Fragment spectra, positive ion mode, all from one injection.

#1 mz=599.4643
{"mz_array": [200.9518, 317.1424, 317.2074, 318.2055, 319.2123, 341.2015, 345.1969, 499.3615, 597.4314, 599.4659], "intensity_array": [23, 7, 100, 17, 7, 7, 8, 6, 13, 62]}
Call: Tentative composition C38H63O5+. (p = 0.78). tR 551 s.
Peak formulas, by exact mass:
317.2074 = C20H29O3+
599.4659 = C38H63O5+ (precursor)

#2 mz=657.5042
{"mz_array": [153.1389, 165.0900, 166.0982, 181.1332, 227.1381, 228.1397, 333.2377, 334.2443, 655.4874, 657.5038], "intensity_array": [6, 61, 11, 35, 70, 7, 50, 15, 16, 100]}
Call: Tentative composition C39H70NaO6+. This scan alone may not settle the call. (p = 0.81). tR 557 s.
Peak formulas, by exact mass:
165.0900 = C10H13O2+
227.1381 = C14H20NaO+
657.5038 = C39H70NaO6+ (precursor)

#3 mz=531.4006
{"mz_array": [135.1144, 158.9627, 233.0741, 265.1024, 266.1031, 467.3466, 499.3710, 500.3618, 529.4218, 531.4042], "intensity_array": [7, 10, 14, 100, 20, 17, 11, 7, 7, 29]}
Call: Composition C33H55O5+; not identified further. This scan alone may not settle the call. tR 545 s.

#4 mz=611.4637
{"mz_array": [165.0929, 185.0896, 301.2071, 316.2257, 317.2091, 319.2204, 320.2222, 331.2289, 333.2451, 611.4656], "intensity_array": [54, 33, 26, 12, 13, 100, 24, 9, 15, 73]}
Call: Tentative composition C37H64NaO5+. This scan alone may not settle the call. tR 536 s.

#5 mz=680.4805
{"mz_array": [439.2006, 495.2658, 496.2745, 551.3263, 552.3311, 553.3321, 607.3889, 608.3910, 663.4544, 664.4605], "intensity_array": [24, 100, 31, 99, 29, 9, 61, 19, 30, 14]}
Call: [M+NH4]+ of C42H63O4P, probably Tris(2,4-di-tert-butylphenyl)phosphate, CC(C)(C)c1ccc(OP(=O)(Oc2ccc(C(C)(C)C)cc2C(C)(C)C)Oc2ccc(C(C)(C)C)cc2C(C)(C)C)c(C(C)(C)C)c1. (p = 0.79). tR 593 s.
Peak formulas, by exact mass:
439.2006 = C26H32O4P+
495.2658 = C30H40O4P+
551.3263 = C34H48O4P+
607.3889 = C38H56O4P+ (C4H11N lost)
663.4544 = C42H64O4P+ (NH3 lost)
Candidates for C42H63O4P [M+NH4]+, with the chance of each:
Tris(2,4-di-tert-butylphenyl)phosphate, CC(C)(C)c1ccc(OP(=O)(Oc2ccc(C(C)(C)C)cc2C(C)(C)C)Oc2ccc(C(C)(C)C)cc2C(C)(C)C)c(C(C)(C)C)c1 (0.79)
other (0.21)

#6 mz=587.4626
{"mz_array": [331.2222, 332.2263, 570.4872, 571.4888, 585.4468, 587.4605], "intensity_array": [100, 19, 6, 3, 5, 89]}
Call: Tentative composition C35H64NaO5+. (p = 0.83). tR 582 s.
Peak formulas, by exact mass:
331.2222 = C19H32NaO3+
587.4605 = C35H64NaO5+ (precursor)

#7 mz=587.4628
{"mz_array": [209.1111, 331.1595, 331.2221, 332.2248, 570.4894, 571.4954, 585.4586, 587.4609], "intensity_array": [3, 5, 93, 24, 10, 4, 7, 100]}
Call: Tentative composition C35H64NaO5+. (p = 0.83). tR 580 s.
Peak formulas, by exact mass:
331.2221 = C19H32NaO3+
587.4609 = C35H64NaO5+ (precursor)

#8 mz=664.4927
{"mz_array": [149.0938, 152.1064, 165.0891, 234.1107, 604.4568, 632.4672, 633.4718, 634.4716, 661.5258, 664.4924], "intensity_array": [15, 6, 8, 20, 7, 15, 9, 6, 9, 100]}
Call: Tentative composition C36H72O8P+. What was isolated is the M+1 isotope of that ion. tR 571 s.

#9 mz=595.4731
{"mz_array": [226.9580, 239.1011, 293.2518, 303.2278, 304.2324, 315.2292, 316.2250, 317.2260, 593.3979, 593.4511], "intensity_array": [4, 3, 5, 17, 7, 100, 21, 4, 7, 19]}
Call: C37H64NaO4+; most likely C37H64O4 as [M+Na]+. No structure assigned. (p = 0.76). tR 589 s.
Candidates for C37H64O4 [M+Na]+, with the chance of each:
CCCCCC=CCC=CCCCCCCCC(=O)OC(C=CCC=CCCCCCC)CCCCCCC(=O)O (0.21)
CCCCCC=CCC=CCCCCCCCC(=O)OC(C=CC=CCCCCCCCC(=O)OC)CCCCC (in silico) (0.04)
octadeca-9,12-dienoyloxymethyl octadeca-9,12-dienoate, CCCCCC=CCC=CCCCCCCCC(=O)OCOC(=O)CCCCCCCC=CCC=CCCCCC (0.04)
other (0.71)

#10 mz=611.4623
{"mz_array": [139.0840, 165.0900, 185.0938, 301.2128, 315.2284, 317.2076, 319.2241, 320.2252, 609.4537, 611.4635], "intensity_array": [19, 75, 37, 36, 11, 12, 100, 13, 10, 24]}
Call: C37H64NaO5+; most likely C37H64O5 as [M+Na]+. No structure assigned. This scan alone may not settle the call. (p = 0.78). tR 535 s.
Peak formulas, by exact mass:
165.0900 = C10H13O2+
611.4635 = C37H64NaO5+ (precursor)

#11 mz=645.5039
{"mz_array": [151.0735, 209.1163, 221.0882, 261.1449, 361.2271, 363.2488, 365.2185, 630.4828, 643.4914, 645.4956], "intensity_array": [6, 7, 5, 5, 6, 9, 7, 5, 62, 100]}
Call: Tentative composition C38H70NaO6+. This scan alone may not settle the call. tR 564 s.

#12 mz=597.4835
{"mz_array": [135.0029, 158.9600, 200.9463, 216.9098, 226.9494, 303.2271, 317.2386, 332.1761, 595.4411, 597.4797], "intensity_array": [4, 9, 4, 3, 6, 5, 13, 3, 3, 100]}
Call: Tentative composition C37H66NaO4+. This scan alone may not settle the call. tR 610 s.

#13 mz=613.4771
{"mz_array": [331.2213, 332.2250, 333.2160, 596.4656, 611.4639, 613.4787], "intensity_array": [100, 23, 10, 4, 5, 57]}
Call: Tentative composition C37H66NaO5+. This ion alone may not settle the call. (p = 0.72). tR 579 s.

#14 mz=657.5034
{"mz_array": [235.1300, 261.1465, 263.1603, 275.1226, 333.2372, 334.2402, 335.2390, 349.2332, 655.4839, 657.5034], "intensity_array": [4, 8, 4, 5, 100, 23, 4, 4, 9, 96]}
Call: C39H70NaO6+; most likely C39H70O6 as [M+Na]+. No structure assigned. This scan alone may not settle the call. (p = 0.84). tR 544 s.
Peak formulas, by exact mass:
275.1226 = C14H20NaO4+
657.5034 = C39H70NaO6+ (precursor)

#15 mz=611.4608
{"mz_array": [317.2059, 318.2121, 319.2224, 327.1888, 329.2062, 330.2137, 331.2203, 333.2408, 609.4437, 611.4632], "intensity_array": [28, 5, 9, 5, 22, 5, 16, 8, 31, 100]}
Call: Tentative composition C37H64NaO5+. This scan alone may not settle the call. (p = 0.73). tR 554 s.
Peak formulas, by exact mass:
327.1888 = C19H28NaO3+
331.2203 = C19H32NaO3+
611.4632 = C37H64NaO5+ (precursor)

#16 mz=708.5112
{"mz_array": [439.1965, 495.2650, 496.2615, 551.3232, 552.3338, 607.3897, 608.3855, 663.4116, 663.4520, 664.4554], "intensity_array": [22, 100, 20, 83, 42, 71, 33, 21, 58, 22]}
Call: Ranked ion formulas (unconfirmed): C37H75NO9P+, score 0.13. Neutral losses: C2H7N to 663.4520. tR 594 s.

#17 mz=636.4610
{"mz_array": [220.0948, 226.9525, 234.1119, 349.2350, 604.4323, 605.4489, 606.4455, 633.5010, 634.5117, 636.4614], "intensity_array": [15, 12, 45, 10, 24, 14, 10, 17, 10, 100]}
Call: Neutral losses: CH2O to 606.4455, CH4O to 604.4323. tR 551 s.

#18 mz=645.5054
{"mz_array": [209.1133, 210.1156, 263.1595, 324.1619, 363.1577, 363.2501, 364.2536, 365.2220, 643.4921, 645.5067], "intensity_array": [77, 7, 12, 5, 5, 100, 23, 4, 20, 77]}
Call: Tentative composition C38H70NaO6+. This scan alone may not settle the call. (p = 0.72). tR 569 s.
Peak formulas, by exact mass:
209.1133 = C10H18NaO3+
263.1595 = C14H24NaO3+
645.5067 = C38H70NaO6+ (precursor)

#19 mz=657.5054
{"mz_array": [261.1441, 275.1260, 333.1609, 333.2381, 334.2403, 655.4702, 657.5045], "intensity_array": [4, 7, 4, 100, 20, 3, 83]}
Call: C39H70NaO6+; most likely C39H70O6 as [M+Na]+. No structure assigned. This scan alone may not settle the call. (p = 0.80). tR 546 s.

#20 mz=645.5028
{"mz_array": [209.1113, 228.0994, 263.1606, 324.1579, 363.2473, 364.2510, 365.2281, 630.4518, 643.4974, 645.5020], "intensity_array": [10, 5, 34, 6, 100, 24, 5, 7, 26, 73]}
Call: Tentative composition C38H70NaO6+. This scan alone may not settle the call. (p = 0.73). tR 567 s.
Peak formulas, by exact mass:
209.1113 = C10H18NaO3+
645.5020 = C38H70NaO6+ (precursor)

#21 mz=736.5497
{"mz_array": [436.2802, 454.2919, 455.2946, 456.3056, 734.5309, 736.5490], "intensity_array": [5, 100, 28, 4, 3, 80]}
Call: Tentative composition C44H75NNaO6+. This scan alone may not settle the call. (p = 0.65). tR 541 s.
Peak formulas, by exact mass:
436.2802 = C26H39NNaO3+
736.5490 = C44H75NNaO6+ (precursor)

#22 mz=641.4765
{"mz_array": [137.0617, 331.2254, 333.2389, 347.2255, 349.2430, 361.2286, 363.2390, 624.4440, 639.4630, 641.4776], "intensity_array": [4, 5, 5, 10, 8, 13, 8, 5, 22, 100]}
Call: Tentative composition C40H65O6+. This scan alone may not settle the call. tR 539 s.

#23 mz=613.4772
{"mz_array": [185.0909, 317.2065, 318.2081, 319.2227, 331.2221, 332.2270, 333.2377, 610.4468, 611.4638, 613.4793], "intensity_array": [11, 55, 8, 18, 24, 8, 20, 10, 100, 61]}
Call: Tentative composition C39H65O5+. This scan alone may not settle the call. (p = 0.73). tR 553 s.
Peak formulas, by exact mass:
317.2065 = C20H29O3+
319.2227 = C20H31O3+
331.2221 = C21H31O3+
333.2377 = C21H33O3+
613.4793 = C39H65O5+ (precursor)

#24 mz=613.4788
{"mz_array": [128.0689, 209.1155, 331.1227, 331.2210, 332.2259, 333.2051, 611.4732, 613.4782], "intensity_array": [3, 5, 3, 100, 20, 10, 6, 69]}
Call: Tentative composition C37H66NaO5+. This ion alone may not settle the call. (p = 0.72). tR 581 s.
Peak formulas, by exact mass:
331.2210 = C19H32NaO3+
333.2051 = C20H29O4+
613.4782 = C37H66NaO5+ (precursor)

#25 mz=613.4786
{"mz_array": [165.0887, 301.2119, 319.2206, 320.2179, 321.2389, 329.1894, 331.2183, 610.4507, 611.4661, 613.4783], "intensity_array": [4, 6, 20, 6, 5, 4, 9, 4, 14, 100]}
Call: Tentative composition C37H66NaO5+. This scan alone may not settle the call. (p = 0.71). tR 547 s.
Peak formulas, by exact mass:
319.2206 = C18H32NaO3+
613.4783 = C37H66NaO5+ (precursor)

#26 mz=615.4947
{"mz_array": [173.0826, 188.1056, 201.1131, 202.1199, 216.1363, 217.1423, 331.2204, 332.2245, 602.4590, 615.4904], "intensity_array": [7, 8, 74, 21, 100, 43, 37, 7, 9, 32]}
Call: Tentative composition C37H68NaO5+. tR 610 s.
Peak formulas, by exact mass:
331.2204 = C19H32NaO3+
615.4904 = C37H68NaO5+ (precursor)

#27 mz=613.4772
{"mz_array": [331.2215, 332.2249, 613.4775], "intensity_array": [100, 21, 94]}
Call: Tentative composition C37H66NaO5+. This ion alone may not settle the call. (p = 0.75). tR 583 s.

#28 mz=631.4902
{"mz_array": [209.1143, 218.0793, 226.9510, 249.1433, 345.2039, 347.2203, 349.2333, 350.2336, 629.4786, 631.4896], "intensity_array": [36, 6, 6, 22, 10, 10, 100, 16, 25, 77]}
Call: C37H68NaO6+; most likely C37H68O6 as [M+Na]+. No structure assigned. (p = 0.70). tR 548 s.
Peak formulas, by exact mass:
249.1433 = C13H22NaO3+
631.4896 = C37H68NaO6+ (precursor)

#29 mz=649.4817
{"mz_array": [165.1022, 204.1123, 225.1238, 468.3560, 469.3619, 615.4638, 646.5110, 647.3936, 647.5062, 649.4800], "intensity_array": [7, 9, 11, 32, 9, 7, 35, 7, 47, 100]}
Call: Unknown. tR 558 s.

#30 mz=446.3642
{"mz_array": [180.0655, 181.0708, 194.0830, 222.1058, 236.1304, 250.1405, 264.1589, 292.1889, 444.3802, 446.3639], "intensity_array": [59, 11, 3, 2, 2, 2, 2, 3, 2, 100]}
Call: Tentative composition C28H48NO3+. This scan alone may not settle the call. (p = 0.67). tR 588 s.
Peak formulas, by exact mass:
180.0655 = C9H10NO3+
250.1405 = C14H20NO3+
292.1889 = C17H26NO3+
446.3639 = C28H48NO3+ (precursor)

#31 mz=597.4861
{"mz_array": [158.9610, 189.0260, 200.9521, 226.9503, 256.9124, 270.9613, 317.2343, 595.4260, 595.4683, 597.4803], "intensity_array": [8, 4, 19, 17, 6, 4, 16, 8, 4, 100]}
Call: Tentative composition C37H66NaO4+. This scan alone may not settle the call. tR 608 s.

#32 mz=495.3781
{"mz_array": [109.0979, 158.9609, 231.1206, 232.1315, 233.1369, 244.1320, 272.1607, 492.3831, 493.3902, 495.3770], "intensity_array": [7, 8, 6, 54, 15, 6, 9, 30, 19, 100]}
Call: Tentative composition C31H52NaO3+. This ion alone may not settle the call. Some main peaks are unassigned, so the spectrum may be mixed. tR 577 s.

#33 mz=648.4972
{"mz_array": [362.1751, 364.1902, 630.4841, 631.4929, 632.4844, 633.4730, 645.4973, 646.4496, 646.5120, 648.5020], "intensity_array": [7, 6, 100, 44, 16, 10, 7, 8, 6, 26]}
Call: Tentative composition C42H66NO4+. (p = 0.53). tR 587 s.
Peak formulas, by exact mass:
364.1902 = C23H26NO3+
630.4841 = C42H64NO3+ (H2O lost)
648.5020 = C42H66NO4+ (precursor)

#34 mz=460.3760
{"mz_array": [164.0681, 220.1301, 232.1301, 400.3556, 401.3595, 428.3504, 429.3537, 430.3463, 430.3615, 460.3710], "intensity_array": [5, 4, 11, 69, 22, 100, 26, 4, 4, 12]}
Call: Ranked ion formulas (unconfirmed): C29H50NO3+, score 0.79. If right, neutral C29H49NO3, [M+H]+. If C29H50NO3+: main product ions: 428.3504 C28H46NO2+, 400.3556 C27H46NO+, 232.1301 C14H18NO2+, 220.1301 C13H18NO2+, 164.0681 C9H10NO2+. Neutral losses: CH4O to 428.3504, C2H4O2 to 400.3556. tR 548 s.

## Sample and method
Source given for the study: animalia
Acquired on: maXis
Preparation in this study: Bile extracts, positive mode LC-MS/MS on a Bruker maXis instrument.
Method: positive mode LC-MS/MS, maXis
Material: bile
Study: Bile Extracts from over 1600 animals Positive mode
Tags: Bile Acids, Animals, Bile Salts
